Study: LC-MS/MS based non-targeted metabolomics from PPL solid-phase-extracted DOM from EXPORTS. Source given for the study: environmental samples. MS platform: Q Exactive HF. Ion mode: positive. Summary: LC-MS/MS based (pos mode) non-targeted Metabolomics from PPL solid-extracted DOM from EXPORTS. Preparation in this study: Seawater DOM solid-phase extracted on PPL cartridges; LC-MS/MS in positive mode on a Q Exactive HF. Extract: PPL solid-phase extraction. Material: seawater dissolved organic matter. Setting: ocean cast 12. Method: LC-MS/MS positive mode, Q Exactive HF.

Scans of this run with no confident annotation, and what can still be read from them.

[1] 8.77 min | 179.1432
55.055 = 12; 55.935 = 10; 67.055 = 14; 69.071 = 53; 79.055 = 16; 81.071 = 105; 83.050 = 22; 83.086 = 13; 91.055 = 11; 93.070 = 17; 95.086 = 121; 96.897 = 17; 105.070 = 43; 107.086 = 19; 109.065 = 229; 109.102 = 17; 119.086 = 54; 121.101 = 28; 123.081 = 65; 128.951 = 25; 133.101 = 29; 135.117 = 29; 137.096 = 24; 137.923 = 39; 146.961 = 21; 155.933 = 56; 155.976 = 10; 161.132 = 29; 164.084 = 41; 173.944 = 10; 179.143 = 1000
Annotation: Likely formula C12H18O ([M+H]+, ion C12H19O+). Confidence 0.83.
Fragment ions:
- 55.055: C4H7+
- 67.055: C5H7+
- 69.071: C5H9+
- 79.055: C6H7+
- 81.071: C6H9+ (C6H10O lost)
- 83.050: C5H7O+ (C7H12 lost)
- 83.086: C6H11+ (C6H8O lost)
- 91.055: C7H7+ (C5H12O lost)
- 93.070: C7H9+ (C5H10O lost)
- 95.086: C7H11+ (C5H8O lost)
- 105.070: C8H9+ (C4H10O lost)
- 107.086: C8H11+ (C4H8O lost)
- 109.065: C7H9O+ (C5H10 lost)
- 109.102: C8H13+ (C4H6O lost)
- 119.086: C9H11+ (C3H8O lost)
- 121.101: C9H13+ (C3H6O lost)
- 123.081: C8H11O+ (C4H8 lost)
- 133.101: C10H13+ (C2H6O lost)
- 135.117: C10H15+ (C2H4O lost)
- 137.096: C9H13O+ (C3H6 lost)
- 161.132: C12H17+ (H2O lost)
- 179.143: C12H19O+ (precursor)

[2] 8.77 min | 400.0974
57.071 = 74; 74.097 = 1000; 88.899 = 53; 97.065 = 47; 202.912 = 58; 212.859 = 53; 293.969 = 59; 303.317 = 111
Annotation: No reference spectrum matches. Formula: undetermined. Small ions: 74.097 C4H12N+, 57.071 C4H9+.

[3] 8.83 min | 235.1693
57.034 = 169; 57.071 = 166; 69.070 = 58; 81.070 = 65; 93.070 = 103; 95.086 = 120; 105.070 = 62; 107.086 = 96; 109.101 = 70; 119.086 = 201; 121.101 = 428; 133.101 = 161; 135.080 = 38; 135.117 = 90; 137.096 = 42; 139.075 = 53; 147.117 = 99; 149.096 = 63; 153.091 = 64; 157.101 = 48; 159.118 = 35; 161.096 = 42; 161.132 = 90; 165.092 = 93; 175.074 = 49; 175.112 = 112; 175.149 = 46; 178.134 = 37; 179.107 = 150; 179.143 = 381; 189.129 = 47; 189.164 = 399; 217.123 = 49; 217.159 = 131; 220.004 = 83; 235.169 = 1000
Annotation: Likely formula C15H22O2 ([M+H]+, ion C15H23O2+). Confidence 0.85.
Fragment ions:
- 57.034: C3H5O+
- 57.071: C4H9+
- 69.070: C5H9+
- 81.070: C6H9+
- 93.070: C7H9+
- 95.086: C7H11+
- 105.070: C8H9+
- 107.086: C8H11+
- 109.101: C8H13+
- 119.086: C9H11+
- 121.101: C9H13+
- 133.101: C10H13+
- 135.080: C9H11O+
- 135.117: C10H15+
- 137.096: C9H13O+ (C6H10O lost)
- 139.075: C8H11O2+ (C7H12 lost)
- 147.117: C11H15+ (C4H8O2 lost)
- 149.096: C10H13O+ (C5H10O lost)
- 153.091: C9H13O2+ (C6H10 lost)
- 157.101: C12H13+ (C3H10O2 lost)
- 159.118: C12H15+ (C3H8O2 lost)
- 161.096: C11H13O+ (C4H10O lost)
- 161.132: C12H17+ (C3H6O2 lost)
- 165.092: C10H13O2+ (C5H10 lost)
- 175.112: C12H15O+ (C3H8O lost)
- 175.149: C13H19+ (C2H4O2 lost)
- 179.107: C11H15O2+ (C4H8 lost)
- 179.143: C12H19O+ (C3H4O lost)
- 189.164: C14H21+ (CH2O2 lost)
- 217.159: C15H21O+ (H2O lost)
- 235.169: C15H23O2+ (precursor)

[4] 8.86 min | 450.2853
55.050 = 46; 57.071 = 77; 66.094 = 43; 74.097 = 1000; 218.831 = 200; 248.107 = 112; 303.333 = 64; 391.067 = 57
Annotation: Tentative composition C25H40NO6+. This scan alone may not settle the call. Confidence 0.83.
Fragment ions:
- 57.071: C4H9+
- 74.097: C4H12N+

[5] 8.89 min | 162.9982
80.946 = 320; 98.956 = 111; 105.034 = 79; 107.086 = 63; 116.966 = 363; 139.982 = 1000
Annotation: Reads as inorganic or metal-containing ion. Confidence 0.80.

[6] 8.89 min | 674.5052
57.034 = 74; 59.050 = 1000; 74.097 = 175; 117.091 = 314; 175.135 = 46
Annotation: Likely PPG (11), CC(O)COC(C)COC(C)COC(C)COC(C)COC(C)COC(C)COC(C)COC(C)COC(C)COC(C)CO (C33H68O12, [M+NH4]+). Class: Organooxygen compounds. Confidence 0.88.
Fragment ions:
- 57.034: C3H5O+
- 59.050: C3H7O+
- 117.091: C6H13O2+
Possible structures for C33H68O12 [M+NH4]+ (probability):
- PPG (11), CC(O)COC(C)COC(C)COC(C)COC(C)COC(C)COC(C)COC(C)COC(C)COC(C)COC(C)CO: 0.88
- not listed: 0.12

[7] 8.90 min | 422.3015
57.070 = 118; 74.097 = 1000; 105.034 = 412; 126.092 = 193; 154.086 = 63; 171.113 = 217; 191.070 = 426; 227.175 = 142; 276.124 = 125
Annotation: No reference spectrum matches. Formula: undetermined. Small ions: 171.113 C8H15N2O2+, 154.086 C8H12NO2+, 126.092 C7H12NO+, 74.097 C4H12N+, 57.070 C4H9+.

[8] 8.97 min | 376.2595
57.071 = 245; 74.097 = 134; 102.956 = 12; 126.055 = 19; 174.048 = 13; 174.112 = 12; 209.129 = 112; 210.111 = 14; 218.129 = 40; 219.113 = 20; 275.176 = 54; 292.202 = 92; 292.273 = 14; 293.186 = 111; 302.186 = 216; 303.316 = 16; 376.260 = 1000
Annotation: Likely CC(C)(C)C(=O)Nc1cc(NC(=O)C(C)(C)C)cc(NC(=O)C(C)(C)C)c1 (C21H33N3O3, [M+H]+). Class: Benzene and substituted derivatives. Confidence 0.73.
Fragment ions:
- 57.071: C4H9+ (piece *C(C)(C)C)
- 74.097: C4H12N+
- 126.055: C6H8NO2+
- 209.129: C11H17N2O2+
- 218.129: C12H16N3O+
- 219.113: C12H15N2O2+
- 275.176: C16H23N2O2+ (piece *c1cc(NC(=O)C(C)(C)C)cc(NC(=O)C(C)(C)C)c1)
- 293.186: C16H25N2O3+ (C5H9N lost)
- 302.186: C17H24N3O2+ (C4H10O lost)
- 376.260: C21H34N3O3+ (precursor)
Possible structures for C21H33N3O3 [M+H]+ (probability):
- CC(C)(C)C(=O)Nc1cc(NC(=O)C(C)(C)C)cc(NC(=O)C(C)(C)C)c1: 0.73
- not listed: 0.27
